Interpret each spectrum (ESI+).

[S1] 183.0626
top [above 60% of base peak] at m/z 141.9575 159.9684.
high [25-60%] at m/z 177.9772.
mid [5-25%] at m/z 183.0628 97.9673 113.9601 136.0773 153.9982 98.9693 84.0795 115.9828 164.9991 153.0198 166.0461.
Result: Reads as inorganic or metal-containing ion. This scan alone may not settle the call. Retention 31 s.

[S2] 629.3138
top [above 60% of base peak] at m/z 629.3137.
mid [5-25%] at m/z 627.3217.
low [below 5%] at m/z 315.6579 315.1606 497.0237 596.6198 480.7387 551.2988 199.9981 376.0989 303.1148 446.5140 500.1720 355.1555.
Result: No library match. No confident formula. Retention 178 s.

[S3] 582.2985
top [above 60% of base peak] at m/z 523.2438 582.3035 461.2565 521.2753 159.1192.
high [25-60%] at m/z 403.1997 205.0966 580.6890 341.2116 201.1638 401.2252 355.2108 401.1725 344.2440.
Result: Ion formula probably C28H46NaO11+. The selected precursor is its M+1 isotope peak. Retention 331 s.

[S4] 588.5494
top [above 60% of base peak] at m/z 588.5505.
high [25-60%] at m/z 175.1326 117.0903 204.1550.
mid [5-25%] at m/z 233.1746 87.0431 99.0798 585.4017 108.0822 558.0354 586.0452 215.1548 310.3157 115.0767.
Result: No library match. No confident formula. Fragments with one fitting formula: 87.0431 C4H7O2+. Retention 546 s.

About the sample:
Organism or sample type: Homo sapiens
Mass spectrometer: maXis impact HD
Study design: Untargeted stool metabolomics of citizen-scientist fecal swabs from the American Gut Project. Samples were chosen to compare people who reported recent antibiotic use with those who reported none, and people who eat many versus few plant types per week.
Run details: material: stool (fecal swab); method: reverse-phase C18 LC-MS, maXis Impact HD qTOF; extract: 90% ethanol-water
Data set: American Gut Phase 1 - Metabolomics
